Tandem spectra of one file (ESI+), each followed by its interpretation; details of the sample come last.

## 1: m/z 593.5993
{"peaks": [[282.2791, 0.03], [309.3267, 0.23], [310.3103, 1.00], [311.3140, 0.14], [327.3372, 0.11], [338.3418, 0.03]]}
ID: Likely CCCCCCCCCCCCCCCCCC(=O)NCCNC(=O)CCCCCCCCCCCCCCCCC or a close isomer (C38H76N2O2, [M+H]+). Class: Fatty Acyls. tR 9.2 min.
Possible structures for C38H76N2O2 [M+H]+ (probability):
  0.75 CCCCCCCCCCCCCCCCCC(=O)NCCNC(=O)CCCCCCCCCCCCCCCCC
  0.25 other
Assigned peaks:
  m/z 327.3372 C20H43N2O+
  m/z 310.3103 C20H40NO+
  m/z 309.3267 C20H41N2+

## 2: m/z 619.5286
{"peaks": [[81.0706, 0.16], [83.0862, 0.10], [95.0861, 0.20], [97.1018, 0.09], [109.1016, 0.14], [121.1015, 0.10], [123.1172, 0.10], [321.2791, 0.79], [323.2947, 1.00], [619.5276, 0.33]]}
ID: C37H72NaO5+; most likely C37H72O5 as [M+Na]+. No structure assigned. A better scan would help confirm this. tR 9.2 min.
Assigned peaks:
  m/z 619.5276 C37H72NaO5+ (precursor)
  m/z 121.1015 C9H13+
  m/z 109.1016 C8H13+
  m/z 97.1018 C7H13+
  m/z 95.0861 C7H11+
  m/z 83.0862 C6H11+
  m/z 81.0706 C6H9+

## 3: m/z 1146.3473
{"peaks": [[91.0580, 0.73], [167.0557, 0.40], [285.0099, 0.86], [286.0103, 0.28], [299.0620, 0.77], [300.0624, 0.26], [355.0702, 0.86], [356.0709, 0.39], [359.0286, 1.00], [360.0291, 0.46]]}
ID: Likely siloxane background ion. tR 9.2 min.

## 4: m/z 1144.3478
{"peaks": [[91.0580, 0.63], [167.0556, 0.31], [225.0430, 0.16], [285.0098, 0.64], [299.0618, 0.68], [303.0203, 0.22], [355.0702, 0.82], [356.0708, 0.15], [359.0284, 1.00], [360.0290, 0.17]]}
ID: Likely siloxane background ion. tR 9.2 min.

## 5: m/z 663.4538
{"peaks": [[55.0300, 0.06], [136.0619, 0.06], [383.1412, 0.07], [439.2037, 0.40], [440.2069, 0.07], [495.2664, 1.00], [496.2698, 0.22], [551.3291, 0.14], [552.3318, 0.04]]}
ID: [M+H]+ of C42H63O4P, probably Tris(2,4-di-tert-butylphenyl)phosphate, CC(C)(C)c1ccc(OP(=O)(Oc2ccc(C(C)(C)C)cc2C(C)(C)C)Oc2ccc(C(C)(C)C)cc2C(C)(C)C)c(C(C)(C)C)c1. Class: Organic phosphoric acids and derivatives. tR 9.2 min.
Possible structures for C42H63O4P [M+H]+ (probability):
  0.81 Tris(2,4-di-tert-butylphenyl)phosphate, CC(C)(C)c1ccc(OP(=O)(Oc2ccc(C(C)(C)C)cc2C(C)(C)C)Oc2ccc(C(C)(C)C)cc2C(C)(C)C)c(C(C)(C)C)c1
  0.19 other
Assigned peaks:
  m/z 551.3291 C34H48O4P+
  m/z 495.2664 C30H40O4P+
  m/z 439.2037 C26H32O4P+
  m/z 383.1412 C22H24O4P+

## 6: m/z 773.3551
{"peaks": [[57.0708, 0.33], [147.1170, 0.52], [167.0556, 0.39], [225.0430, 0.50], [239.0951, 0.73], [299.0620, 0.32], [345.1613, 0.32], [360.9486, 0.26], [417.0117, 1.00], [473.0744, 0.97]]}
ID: By mass alone: 147.1170 C11H15+, 57.0708 C4H9+. tR 9.2 min.

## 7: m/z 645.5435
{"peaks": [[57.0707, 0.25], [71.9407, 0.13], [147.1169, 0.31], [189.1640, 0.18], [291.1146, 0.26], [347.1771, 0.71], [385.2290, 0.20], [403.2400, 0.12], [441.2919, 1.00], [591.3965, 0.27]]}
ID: The ion is C39H74NaO5+. Another ion of the same compound would help confirm this. Much of the strong signal is not assigned to this ion. tR 9.2 min.

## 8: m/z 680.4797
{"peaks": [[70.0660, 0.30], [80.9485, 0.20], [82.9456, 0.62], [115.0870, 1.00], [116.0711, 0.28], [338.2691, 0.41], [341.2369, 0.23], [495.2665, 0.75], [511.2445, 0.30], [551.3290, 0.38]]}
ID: Best ion formula, uncertain: C42H67NO4P+. Another ion of the same compound would help confirm this. tR 9.2 min.

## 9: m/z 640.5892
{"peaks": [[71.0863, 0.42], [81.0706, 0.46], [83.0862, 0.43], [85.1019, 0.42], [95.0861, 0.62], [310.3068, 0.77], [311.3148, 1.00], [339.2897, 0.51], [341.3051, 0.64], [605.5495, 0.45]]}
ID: The ion is C39H78NO5+. Class: Glycerolipids. tR 9.2 min.
Assigned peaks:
  m/z 341.3051 C21H41O3+
  m/z 339.2897 C21H39O3+
  m/z 95.0861 C7H11+
  m/z 85.1019 C6H13+
  m/z 83.0862 C6H11+
  m/z 81.0706 C6H9+
  m/z 71.0863 C5H11+

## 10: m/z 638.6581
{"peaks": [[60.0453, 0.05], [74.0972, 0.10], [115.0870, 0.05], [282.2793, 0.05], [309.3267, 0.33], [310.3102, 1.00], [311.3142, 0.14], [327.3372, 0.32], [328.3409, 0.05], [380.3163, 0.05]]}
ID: By mass alone: 115.0870 C5H11N2O+, 74.0972 C4H12N+, 60.0453 C2H6NO+. tR 9.2 min.

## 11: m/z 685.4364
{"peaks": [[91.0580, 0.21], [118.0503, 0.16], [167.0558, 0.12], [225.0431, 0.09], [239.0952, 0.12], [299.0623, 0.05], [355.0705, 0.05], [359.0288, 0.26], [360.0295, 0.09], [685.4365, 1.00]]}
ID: Likely siloxane background ion. tR 9.2 min.

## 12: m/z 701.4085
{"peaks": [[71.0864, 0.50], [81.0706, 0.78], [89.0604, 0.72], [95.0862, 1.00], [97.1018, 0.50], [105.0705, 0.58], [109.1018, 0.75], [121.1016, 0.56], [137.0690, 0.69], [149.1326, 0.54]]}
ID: By mass alone: 149.1326 C11H17+, 121.1016 C9H13+, 109.1018 C8H13+, 105.0705 C8H9+, 97.1018 C7H13+, 95.0862 C7H11+, 89.0604 C4H9O2+, 81.0706 C6H9+, 71.0864 C5H11+. Often a marker: 89.0604 (polyethylene glycol unit); isomers are possible. tR 9.2 min.

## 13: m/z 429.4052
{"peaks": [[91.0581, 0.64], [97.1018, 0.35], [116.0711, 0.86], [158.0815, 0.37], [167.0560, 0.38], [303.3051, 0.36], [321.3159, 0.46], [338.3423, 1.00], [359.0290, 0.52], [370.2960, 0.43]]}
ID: Neutral losses: C3H9NO2 to 338.3423. By mass alone: 116.0711 C5H10NO2+, 97.1018 C7H13+. tR 9.2 min.

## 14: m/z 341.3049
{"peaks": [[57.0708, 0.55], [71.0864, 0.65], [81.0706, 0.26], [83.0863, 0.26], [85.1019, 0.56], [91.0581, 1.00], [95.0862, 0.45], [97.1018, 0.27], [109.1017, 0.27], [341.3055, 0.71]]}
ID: The ion is C21H41O3+. Class: Glycerolipids. Possibly formed in the source. tR 9.3 min.
Assigned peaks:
  m/z 341.3055 C21H41O3+ (precursor)
  m/z 109.1017 C8H13+
  m/z 97.1018 C7H13+
  m/z 95.0862 C7H11+
  m/z 85.1019 C6H13+
  m/z 83.0863 C6H11+
  m/z 81.0706 C6H9+
  m/z 71.0864 C5H11+
  m/z 57.0708 C4H9+

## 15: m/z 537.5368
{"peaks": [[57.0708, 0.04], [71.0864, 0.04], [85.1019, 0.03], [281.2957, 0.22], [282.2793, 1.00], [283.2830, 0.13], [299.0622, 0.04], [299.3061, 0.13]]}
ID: [M+H]+ of C34H68N2O2; a weak lead is N-[2-(hexadecanoylamino)ethyl]hexadecanamide, CCCCCCCCCCCCCCCC(=O)NCCNC(=O)CCCCCCCCCCCCCCC or something close to it. Class: Fatty Acyls. tR 9.3 min.
Possible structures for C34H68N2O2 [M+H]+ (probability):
  0.66 N-[2-(hexadecanoylamino)ethyl]hexadecanamide, CCCCCCCCCCCCCCCC(=O)NCCNC(=O)CCCCCCCCCCCCCCC
  0.34 other
Assigned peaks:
  m/z 299.3061 C18H39N2O+
  m/z 282.2793 C18H36NO+
  m/z 281.2957 C18H37N2+
  m/z 71.0864 C5H11+
  m/z 57.0708 C4H9+

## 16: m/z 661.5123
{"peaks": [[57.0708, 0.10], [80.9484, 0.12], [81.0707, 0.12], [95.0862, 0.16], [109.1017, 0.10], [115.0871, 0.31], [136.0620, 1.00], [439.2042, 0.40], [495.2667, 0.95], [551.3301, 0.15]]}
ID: By mass alone: 115.0871 C5H11N2O+, 109.1017 C8H13+, 95.0862 C7H11+, 81.0707 C6H9+, 57.0708 C4H9+. tR 9.3 min.

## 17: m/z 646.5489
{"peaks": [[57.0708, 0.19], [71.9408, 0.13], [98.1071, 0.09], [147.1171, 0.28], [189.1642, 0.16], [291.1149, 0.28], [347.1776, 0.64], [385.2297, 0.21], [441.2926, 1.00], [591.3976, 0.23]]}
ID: By mass alone: 147.1171 C11H15+, 57.0708 C4H9+. tR 9.3 min.

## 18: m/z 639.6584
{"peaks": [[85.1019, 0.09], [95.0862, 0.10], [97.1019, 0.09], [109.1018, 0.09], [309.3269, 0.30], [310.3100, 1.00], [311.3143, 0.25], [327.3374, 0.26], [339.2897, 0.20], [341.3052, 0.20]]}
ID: By mass alone: 109.1018 C8H13+, 97.1019 C7H13+, 95.0862 C7H11+, 85.1019 C6H13+. tR 9.3 min.

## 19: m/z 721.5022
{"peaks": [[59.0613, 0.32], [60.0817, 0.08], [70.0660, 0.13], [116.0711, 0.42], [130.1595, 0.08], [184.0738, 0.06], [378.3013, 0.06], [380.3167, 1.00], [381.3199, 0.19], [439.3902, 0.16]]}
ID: By mass alone: 130.1595 C8H20N+, 116.0711 C5H10NO2+, 70.0660 C4H8N+, 60.0817 C3H10N+, 59.0613 C2H7N2+. tR 9.3 min.

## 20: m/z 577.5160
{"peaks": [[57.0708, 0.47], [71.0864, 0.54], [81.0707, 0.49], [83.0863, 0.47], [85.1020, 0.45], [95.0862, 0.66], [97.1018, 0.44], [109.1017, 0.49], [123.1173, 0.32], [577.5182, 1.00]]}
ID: Best ion formula, uncertain: C35H70NaO4+. tR 9.3 min.
Assigned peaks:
  m/z 577.5182 C35H70NaO4+ (precursor)
  m/z 109.1017 C8H13+
  m/z 97.1018 C7H13+
  m/z 95.0862 C7H11+
  m/z 85.1020 C6H13+
  m/z 83.0863 C6H11+
  m/z 81.0707 C6H9+
  m/z 71.0864 C5H11+
  m/z 57.0708 C4H9+

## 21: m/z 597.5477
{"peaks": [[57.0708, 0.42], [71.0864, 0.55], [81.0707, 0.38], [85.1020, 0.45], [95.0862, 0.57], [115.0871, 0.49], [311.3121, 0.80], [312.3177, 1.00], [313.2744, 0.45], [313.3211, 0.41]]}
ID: By mass alone: 115.0871 C5H11N2O+, 95.0862 C7H11+, 85.1020 C6H13+, 81.0707 C6H9+, 71.0864 C5H11+, 57.0708 C4H9+. tR 9.3 min.

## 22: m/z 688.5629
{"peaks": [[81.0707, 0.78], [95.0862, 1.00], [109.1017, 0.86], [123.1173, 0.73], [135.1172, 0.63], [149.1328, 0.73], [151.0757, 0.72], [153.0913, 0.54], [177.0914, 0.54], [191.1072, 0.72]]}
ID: Tentative formulas, best first: C39H79NO6P+, score 0.62; C41H74N3O5+, score 0.13. If C39H79NO6P+: fragments: 191.1072 C12H15O2+, 177.0914 C11H13O2+, 153.0913 C9H13O2+, 151.0757 C9H11O2+, 149.1328 C11H17+, 135.1172 C10H15+, 109.1017 C8H13+, 95.0862 C7H11+, 81.0707 C6H9+. tR 9.3 min.

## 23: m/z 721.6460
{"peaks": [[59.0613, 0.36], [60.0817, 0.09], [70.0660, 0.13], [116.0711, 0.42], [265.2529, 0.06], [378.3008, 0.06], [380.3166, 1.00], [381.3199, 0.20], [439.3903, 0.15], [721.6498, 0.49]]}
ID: By mass alone: 116.0711 C5H10NO2+, 70.0660 C4H8N+, 60.0817 C3H10N+, 59.0613 C2H7N2+. Tentative formulas, best first: C44H85N2O5+, score 0.31. tR 9.3 min.

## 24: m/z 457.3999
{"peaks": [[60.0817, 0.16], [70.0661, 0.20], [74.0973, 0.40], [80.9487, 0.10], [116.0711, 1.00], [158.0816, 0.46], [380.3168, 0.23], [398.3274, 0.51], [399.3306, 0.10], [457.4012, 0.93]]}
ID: Neutral losses: C3H9N to 398.3274. Tentative formulas, best first: C26H53N2O4+, score 0.54. If right, neutral C26H52N2O4, [M+H]+. If C26H53N2O4+: fragments: 398.3274 C23H44NO4+, 380.3168 C23H42NO3+, 158.0816 C7H12NO3+, 116.0711 C5H10NO2+, 74.0973 C4H12N+, 70.0661 C4H8N+, 60.0817 C3H10N+. tR 9.3 min.

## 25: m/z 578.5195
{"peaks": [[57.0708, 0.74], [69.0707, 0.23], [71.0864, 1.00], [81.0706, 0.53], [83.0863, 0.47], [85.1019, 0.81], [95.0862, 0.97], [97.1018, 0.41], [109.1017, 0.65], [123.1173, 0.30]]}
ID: Best ion formula, uncertain: C35H70NaO4+. The selected precursor is its M+1 isotope peak. tR 9.3 min.

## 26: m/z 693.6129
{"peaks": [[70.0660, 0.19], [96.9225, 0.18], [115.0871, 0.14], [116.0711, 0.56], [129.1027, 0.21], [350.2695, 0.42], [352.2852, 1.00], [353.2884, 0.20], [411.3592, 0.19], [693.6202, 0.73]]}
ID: By mass alone: 116.0711 C5H10NO2+, 115.0871 C5H11N2O+, 70.0660 C4H8N+. Often a marker: 70.0660 (proline immonium); isomers are possible. Tentative formulas, best first: C42H81N2O5+, score 0.18. tR 9.3 min.

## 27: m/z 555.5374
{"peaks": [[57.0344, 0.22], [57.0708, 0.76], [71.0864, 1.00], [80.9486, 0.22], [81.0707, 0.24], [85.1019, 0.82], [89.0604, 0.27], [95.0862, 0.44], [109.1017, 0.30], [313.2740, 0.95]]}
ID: Best ion formula, uncertain: C35H71O4+. Another ion of the same compound would help confirm this. tR 9.4 min.
Assigned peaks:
  m/z 313.2740 C19H37O3+
  m/z 109.1017 C8H13+
  m/z 95.0862 C7H11+
  m/z 85.1019 C6H13+
  m/z 81.0707 C6H9+
  m/z 71.0864 C5H11+
  m/z 57.0708 C4H9+
  m/z 57.0344 C3H5O+

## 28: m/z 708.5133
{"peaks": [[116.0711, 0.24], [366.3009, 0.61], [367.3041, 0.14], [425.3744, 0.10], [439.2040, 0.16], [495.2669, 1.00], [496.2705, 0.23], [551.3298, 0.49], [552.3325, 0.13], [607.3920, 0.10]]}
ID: By mass alone: 116.0711 C5H10NO2+. tR 9.4 min.

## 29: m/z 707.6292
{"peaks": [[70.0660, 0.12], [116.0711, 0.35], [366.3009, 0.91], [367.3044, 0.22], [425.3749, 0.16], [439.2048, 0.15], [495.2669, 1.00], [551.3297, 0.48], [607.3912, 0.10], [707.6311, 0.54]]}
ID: Best ion formula, uncertain: C43H83N2O5+. Another ion of the same compound would help confirm this. tR 9.4 min.

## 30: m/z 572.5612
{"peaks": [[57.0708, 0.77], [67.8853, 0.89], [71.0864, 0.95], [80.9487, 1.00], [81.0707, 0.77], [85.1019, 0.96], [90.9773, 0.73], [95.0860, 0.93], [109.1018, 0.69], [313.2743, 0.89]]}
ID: Best ion formula, uncertain: C35H74NO4+. Another ion of the same compound would help confirm this. tR 9.4 min.
Assigned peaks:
  m/z 313.2743 C19H37O3+
  m/z 109.1018 C8H13+
  m/z 95.0860 C7H11+
  m/z 85.1019 C6H13+
  m/z 81.0707 C6H9+
  m/z 71.0864 C5H11+
  m/z 57.0708 C4H9+

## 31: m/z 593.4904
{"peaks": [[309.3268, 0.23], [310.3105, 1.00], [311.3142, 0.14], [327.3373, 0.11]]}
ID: Tentative formulas, best first: C35H65N2O5+, score 0.66. If C35H65N2O5+: fragment formulas: 327.3373 C20H43N2O+, 310.3105 C20H40NO+, 309.3268 C20H41N2+. tR 9.4 min.

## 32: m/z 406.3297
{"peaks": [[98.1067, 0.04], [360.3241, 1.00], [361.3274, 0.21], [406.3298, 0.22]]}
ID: C23H45NNaO3+; most likely C23H45NO3 as [M+Na]+. No structure assigned. Another ion of the same compound would help confirm this. tR 9.4 min.
Assigned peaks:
  m/z 406.3298 C23H45NNaO3+ (precursor)
  m/z 360.3241 C22H43NNaO+

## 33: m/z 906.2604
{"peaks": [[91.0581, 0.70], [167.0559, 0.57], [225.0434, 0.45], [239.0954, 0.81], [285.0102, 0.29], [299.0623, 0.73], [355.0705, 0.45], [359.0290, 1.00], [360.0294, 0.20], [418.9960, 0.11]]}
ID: Likely siloxane background ion. tR 9.4 min.

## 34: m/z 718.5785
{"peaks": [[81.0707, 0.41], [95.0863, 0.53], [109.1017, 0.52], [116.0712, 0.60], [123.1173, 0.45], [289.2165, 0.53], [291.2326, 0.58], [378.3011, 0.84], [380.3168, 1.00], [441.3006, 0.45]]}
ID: By mass alone: 116.0712 C5H10NO2+, 109.1017 C8H13+, 95.0863 C7H11+, 81.0707 C6H9+. Tentative formulas, best first: C47H76NO4+, score 0.29; C40H81NO7P+, score 0.17. tR 9.4 min.

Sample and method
Species: Mus musculus
Acquired on: Q Exactive Plus
Study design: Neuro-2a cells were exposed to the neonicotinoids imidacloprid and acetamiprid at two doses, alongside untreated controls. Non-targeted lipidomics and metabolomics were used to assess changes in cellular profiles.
Sample: strain: Neuro-2a; treatment: imidacloprid; material: cells
Title: Integrated non-targeted lipidomics and metabolomics analyses for fluctuations of neonicotinoids imidacloprid and acetamiprid on Neuro-2a cells
